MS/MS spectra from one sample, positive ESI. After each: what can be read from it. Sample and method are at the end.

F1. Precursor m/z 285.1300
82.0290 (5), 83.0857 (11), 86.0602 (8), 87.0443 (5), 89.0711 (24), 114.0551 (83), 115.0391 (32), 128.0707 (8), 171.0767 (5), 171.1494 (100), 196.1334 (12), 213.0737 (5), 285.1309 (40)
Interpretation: Tentative composition C12H22NaO6+. This ion alone may not settle the call. Some main peaks are unassigned, so the spectrum may be mixed. RT = 6.6 min

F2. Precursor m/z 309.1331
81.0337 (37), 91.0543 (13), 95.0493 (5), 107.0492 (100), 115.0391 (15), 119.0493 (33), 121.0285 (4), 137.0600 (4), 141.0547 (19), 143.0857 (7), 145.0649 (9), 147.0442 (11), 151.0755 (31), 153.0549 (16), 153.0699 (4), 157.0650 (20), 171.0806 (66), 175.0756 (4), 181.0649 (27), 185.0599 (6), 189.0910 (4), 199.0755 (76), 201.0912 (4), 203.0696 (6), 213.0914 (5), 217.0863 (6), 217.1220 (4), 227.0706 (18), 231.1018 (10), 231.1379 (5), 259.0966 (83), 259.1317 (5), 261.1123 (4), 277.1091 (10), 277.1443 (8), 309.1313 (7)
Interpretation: Likely formula C16H20O6 ([M+H]+, ion C16H21O6+). Confidence 0.84. RT = 6.6 min.
Fragment ions: 309.1313 = C16H21O6+ precursor; 259.0966 = C15H15O4+ (loss of CH6O2); 231.1379 = C15H19O2+ (loss of CH2O4); 231.1018 = C14H15O3+ (loss of C2H6O3); 227.0706 = C14H11O3+ (loss of C2H10O3); 217.1220 = C14H17O2+ (loss of C2H4O4); 217.0863 = C13H13O3+ (loss of C3H8O3); 213.0914 = C14H13O2+ (loss of C2H8O4); 203.0696 = C12H11O3+; 199.0755 = C13H11O2+; 189.0910 = C12H13O2+; 181.0649 = C13H9O+; 175.0756 = C11H11O2+; 171.0806 = C12H11O+; 157.0650 = C11H9O+; 153.0699 = C12H9+; 153.0549 = C8H9O3+; 151.0755 = C9H11O2+; 147.0442 = C9H7O2+; 145.0649 = C10H9O+; 143.0857 = C11H11+; 141.0547 = C7H9O3+; 137.0600 = C8H9O2+; 121.0285 = C7H5O2+; 119.0493 = C8H7O+; 115.0391 = C5H7O3+; 107.0492 = C7H7O+; 95.0493 = C6H7O+; 91.0543 = C7H7+; 81.0337 = C5H5O+

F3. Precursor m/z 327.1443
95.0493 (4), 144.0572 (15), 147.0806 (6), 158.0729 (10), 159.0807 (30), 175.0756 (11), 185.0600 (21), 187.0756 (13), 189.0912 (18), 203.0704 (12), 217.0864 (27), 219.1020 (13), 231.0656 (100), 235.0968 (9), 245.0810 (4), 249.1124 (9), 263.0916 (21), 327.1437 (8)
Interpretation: Likely formula C16H22O7 ([M+H]+, ion C16H23O7+). Confidence 0.86. RT = 6.7 min.
Fragment ions: 327.1437 = C16H23O7+ precursor; 263.0916 = C14H15O5+ (loss of C2H8O2); 249.1124 = C14H17O4+ (loss of C2H6O3); 245.0810 = C14H13O4+ (loss of C2H10O3); 235.0968 = C13H15O4+ (loss of C3H8O3); 231.0656 = C13H11O4+ (loss of C3H12O3); 219.1020 = C13H15O3+; 217.0864 = C13H13O3+; 189.0912 = C12H13O2+; 175.0756 = C11H11O2+; 159.0807 = C11H11O+; 158.0729 = C11H10O+•; 147.0806 = C10H11O+; 144.0572 = C10H8O+•

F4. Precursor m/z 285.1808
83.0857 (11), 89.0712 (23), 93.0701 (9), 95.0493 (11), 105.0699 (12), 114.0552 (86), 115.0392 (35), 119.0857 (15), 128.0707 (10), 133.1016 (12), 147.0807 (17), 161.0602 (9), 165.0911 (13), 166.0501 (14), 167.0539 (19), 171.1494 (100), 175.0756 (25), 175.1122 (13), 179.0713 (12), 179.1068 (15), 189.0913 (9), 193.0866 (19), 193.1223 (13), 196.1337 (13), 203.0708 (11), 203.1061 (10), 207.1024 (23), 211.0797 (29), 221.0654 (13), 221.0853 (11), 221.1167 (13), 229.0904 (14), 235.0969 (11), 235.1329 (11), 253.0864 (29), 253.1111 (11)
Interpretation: Likely formula C14H24N2O4 ([M+H]+, ion C14H25N2O4+). A better scan would help confirm this. Confidence 0.72. RT = 6.7 min.
Fragment ions: 221.1167 = C13H17O3+ (loss of CH8N2O); 207.1024 = C12H15O3+ (loss of C2H10N2O); 203.1061 = C13H15O2+ (loss of CH10N2O2); 196.1337 = C11H18NO2+ (loss of C3H7NO2); 193.1223 = C12H17O2+ (loss of C2H8N2O2); 193.0866 = C11H13O3+ (loss of C3H12N2O); 189.0913 = C12H13O2+ (loss of C2H12N2O2); 179.1068 = C11H15O2+; 175.1122 = C12H15O+; 175.0756 = C11H11O2+; 171.1494 = C9H19N2O+; 165.0911 = C10H13O2+; 147.0807 = C10H11O+; 133.1016 = C10H13+; 128.0707 = C6H10NO2+; 119.0857 = C9H11+; 115.0392 = C5H7O3+; 114.0552 = C5H8NO2+; 105.0699 = C8H9+; 95.0493 = C6H7O+; 93.0701 = C7H9+; 89.0712 = C3H9N2O+; 83.0857 = C6H11+

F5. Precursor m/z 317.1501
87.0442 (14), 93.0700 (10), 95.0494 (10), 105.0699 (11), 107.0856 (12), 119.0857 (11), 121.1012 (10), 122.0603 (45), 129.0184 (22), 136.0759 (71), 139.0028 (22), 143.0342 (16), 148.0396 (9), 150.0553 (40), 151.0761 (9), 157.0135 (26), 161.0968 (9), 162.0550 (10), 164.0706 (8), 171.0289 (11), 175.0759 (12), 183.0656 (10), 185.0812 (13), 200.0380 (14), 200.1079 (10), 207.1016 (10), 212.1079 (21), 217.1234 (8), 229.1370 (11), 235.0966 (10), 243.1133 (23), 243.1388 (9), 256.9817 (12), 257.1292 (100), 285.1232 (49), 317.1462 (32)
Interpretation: Likely formula C17H20N2O4 ([M+H]+, ion C17H21N2O4+). Confidence 0.82. RT = 6.7 min.
Fragment ions: 317.1462 = C17H21N2O4+ precursor; 285.1232 = C16H17N2O3+ (loss of CH4O); 257.1292 = C15H17N2O2+ (loss of C2H4O2); 243.1388 = C16H19O2+ (loss of CH2N2O2); 243.1133 = C14H15N2O2+ (loss of C3H6O2); 235.0966 = C13H15O4+ (loss of C4H6N2); 217.1234 = C14H17O2+; 212.1079 = C14H14NO+; 207.1016 = C12H15O3+; 200.1079 = C13H14NO+; 185.0812 = C9H13O4+; 183.0656 = C9H11O4+; 175.0759 = C11H11O2+; 164.0706 = C9H10NO2+; 162.0550 = C9H8NO2+; 161.0968 = C11H13O+; 151.0761 = C9H11O2+; 150.0553 = C8H8NO2+; 148.0396 = C8H6NO2+; 143.0342 = C6H7O4+; 136.0759 = C8H10NO+; 129.0184 = C5H5O4+; 122.0603 = C7H8NO+; 121.1012 = C9H13+; 119.0857 = C9H11+; 107.0856 = C8H11+; 105.0699 = C8H9+; 95.0494 = C6H7O+; 93.0700 = C7H9+; 87.0442 = C4H7O2+

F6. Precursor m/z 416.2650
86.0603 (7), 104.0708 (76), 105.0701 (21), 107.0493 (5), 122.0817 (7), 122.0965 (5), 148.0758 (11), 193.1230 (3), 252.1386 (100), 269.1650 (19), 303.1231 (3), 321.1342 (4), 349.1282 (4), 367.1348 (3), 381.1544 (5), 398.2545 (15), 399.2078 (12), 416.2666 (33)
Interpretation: Mass differences fit H2O to 398.2545. Low-mass fragments fit 122.0965 C8H12N+, 122.0817 C4H12NO3+, 107.0493 C7H7O+, 105.0701 C8H9+, 104.0708 C4H10NO2+, 86.0603 C4H8NO+. RT = 6.7 min

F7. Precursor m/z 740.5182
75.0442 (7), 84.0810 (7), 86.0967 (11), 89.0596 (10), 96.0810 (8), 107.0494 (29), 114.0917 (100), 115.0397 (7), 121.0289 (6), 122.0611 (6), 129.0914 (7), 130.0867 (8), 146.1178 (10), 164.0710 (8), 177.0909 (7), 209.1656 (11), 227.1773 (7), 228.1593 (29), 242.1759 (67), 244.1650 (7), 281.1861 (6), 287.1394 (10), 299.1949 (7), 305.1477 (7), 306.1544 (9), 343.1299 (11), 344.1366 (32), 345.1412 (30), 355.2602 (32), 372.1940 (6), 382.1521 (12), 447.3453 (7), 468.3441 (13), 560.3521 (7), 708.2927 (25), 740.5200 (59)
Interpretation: Tentative composition C38H70N5O9+. Confidence 0.70. RT = 6.7 min.
Fragment ions: 740.5200 = C38H70N5O9+ precursor; 468.3441 = C25H46N3O5+; 382.1521 = C19H20N5O4+; 355.2602 = C19H35N2O4+; 345.1412 = C13H21N4O7+; 344.1366 = C16H18N5O4+; 343.1299 = C18H19N2O5+; 306.1544 = C13H24NO7+; 287.1394 = C16H19N2O3+; 281.1861 = C15H25N2O3+; 244.1650 = C11H22N3O3+; 242.1759 = C13H24NO3+; 228.1593 = C12H22NO3+; 209.1656 = C12H21N2O+; 177.0909 = C11H13O2+; 164.0710 = C9H10NO2+; 146.1178 = C7H16NO2+; 130.0867 = C6H12NO2+; 129.0914 = C7H13O2+; 122.0611 = C7H8NO+; 121.0289 = C7H5O2+; 115.0397 = C5H7O3+; 114.0917 = C6H12NO+; 107.0494 = C7H7O+; 96.0810 = C6H10N+; 86.0967 = C5H12N+; 84.0810 = C5H10N+; 75.0442 = C3H7O2+

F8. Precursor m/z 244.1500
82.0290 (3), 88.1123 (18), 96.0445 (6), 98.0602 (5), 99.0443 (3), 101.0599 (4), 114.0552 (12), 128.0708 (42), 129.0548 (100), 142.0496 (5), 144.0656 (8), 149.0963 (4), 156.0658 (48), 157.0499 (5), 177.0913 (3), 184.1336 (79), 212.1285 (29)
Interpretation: Low-mass fragments fit 88.1123 C5H14N+. RT = 6.8 min

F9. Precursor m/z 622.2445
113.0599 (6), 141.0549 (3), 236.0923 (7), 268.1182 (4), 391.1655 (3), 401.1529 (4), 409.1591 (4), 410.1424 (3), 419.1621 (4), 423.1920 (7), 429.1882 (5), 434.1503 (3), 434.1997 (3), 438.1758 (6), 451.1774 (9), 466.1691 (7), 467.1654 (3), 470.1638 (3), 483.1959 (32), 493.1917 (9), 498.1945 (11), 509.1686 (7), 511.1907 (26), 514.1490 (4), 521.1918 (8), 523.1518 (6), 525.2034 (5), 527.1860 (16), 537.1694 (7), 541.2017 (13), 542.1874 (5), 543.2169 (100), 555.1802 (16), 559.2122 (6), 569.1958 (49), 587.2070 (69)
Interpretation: Mass differences fit H2O + NH3 to 587.2070. Low-mass fragments fit 113.0599 C6H9O2+. RT = 6.8 min

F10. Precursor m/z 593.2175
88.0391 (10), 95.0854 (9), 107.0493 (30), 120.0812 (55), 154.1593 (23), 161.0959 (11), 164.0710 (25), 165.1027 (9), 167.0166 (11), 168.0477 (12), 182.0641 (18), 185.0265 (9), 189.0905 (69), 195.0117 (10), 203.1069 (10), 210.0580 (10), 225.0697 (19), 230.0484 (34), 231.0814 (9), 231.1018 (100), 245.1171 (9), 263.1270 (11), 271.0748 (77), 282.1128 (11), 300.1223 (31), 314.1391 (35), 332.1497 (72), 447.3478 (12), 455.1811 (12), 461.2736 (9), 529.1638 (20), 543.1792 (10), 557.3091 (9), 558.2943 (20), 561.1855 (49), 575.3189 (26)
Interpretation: Low-mass fragments fit 165.1027 C9H13N2O+, 161.0959 C11H13O+, 154.1593 C10H20N+, 120.0812 C8H10N+, 107.0493 C7H7O+, 95.0854 C7H11+, 88.0391 C3H6NO2+. Commonly read as 120.0812 (phenylalanine immonium), though other structures fit. RT = 6.8 min

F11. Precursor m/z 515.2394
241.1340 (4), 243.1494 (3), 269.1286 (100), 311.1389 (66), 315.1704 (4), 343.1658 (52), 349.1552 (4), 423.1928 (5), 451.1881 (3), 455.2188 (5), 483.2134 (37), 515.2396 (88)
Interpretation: Mass differences fit CH4O to 483.2134. Tentative formulas, best first: C27H35N2O8+ (95% of fragment height). Under C27H35N2O8+: assigned ions: 483.2134 C26H31N2O7+, 455.2188 C25H31N2O6+, 423.1928 C24H27N2O5+, 343.1658 C19H23N2O4+, 311.1389 C18H19N2O3+, 269.1286 C16H17N2O2+. RT = 6.9 min

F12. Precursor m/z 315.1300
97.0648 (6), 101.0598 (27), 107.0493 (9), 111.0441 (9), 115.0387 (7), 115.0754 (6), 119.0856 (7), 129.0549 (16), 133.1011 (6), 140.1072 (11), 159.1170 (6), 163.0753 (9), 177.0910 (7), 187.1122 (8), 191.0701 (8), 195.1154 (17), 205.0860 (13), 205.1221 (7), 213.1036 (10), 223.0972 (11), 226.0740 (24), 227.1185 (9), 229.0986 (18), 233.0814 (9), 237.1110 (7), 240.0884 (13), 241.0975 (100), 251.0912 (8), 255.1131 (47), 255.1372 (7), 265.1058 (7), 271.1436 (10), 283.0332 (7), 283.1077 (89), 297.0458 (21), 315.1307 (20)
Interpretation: Likely calcium adduct ion: CaC12H25N3O2S+. Confidence 0.54. RT = 6.9 min

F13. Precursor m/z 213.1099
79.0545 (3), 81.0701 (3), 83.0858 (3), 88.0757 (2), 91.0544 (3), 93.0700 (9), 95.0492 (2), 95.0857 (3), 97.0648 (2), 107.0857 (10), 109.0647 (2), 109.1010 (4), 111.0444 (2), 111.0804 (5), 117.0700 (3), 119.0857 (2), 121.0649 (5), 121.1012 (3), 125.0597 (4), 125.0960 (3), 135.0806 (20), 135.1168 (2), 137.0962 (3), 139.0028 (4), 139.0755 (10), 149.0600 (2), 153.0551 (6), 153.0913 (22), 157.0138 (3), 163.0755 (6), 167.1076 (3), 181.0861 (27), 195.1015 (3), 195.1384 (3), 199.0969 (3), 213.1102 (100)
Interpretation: Tentative composition C9H18NaO4+. Confidence 0.66. RT = 6.9 min.
Fragment ions: 213.1102 = C9H18NaO4+ precursor; 153.0913 = C9H13O2+ (loss of H5NaO2); 139.0755 = C8H11O2+ (loss of CH7NaO2); 137.0962 = C9H13O+ (loss of H5NaO3); 135.0806 = C9H11O+ (loss of H7NaO3); 125.0960 = C8H13O+ (loss of CH5NaO3); 125.0597 = C7H9O2+ (loss of C2H9NaO2); 121.1012 = C9H13+ (loss of H5NaO4); 121.0649 = C8H9O+ (loss of CH9NaO3); 119.0857 = C9H11+ (loss of H7NaO4); 117.0700 = C9H9+ (loss of H9NaO4); 111.0804 = C7H11O+; 111.0444 = C6H7O2+; 109.1010 = C8H13+; 109.0647 = C7H9O+; 107.0857 = C8H11+; 97.0648 = C6H9O+; 95.0857 = C7H11+; 95.0492 = C6H7O+; 93.0700 = C7H9+; 91.0544 = C7H7+; 83.0858 = C6H11+; 81.0701 = C6H9+; 79.0545 = C6H7+

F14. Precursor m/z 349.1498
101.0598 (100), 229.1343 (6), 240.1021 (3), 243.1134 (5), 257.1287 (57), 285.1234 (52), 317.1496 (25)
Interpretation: Tentative composition C15H25O9+. This ion alone may not settle the call. Some main peaks are unassigned, so the spectrum may be mixed. RT = 6.9 min

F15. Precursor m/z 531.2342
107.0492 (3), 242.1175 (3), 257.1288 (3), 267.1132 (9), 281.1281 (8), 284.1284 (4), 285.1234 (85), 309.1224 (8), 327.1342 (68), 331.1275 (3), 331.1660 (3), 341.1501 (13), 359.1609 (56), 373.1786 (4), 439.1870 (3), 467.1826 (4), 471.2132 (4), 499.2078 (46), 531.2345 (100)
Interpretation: Mass differences fit CH4O to 499.2078. Tentative formulas, best first: C27H35N2O9+ (92% of fragment height). Top candidate: [M+H]+ of C27H34N2O9. Under C27H35N2O9+: assigned ions: 499.2078 C26H31N2O8+, 471.2132 C25H31N2O7+, 467.1826 C25H27N2O7+, 359.1609 C19H23N2O5+, 341.1501 C19H21N2O4+, 327.1342 C18H19N2O4+, 285.1234 C16H17N2O3+, 284.1284 C17H18NO3+, 281.1281 C17H17N2O2+, 267.1132 C16H15N2O2+. RT = 6.9 min

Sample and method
Source given for the study: environmental samples
Instrument: Q Exactive
Preparation in this study: Water samples extracted by solid-phase extraction (PPL), analyzed by LC-MS/MS on a Q Exactive, positive-mode data-dependent acquisition.
Material: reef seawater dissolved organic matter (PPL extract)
Extract: solid-phase extraction (PPL)
Setting: coral reef, Moorea
Project: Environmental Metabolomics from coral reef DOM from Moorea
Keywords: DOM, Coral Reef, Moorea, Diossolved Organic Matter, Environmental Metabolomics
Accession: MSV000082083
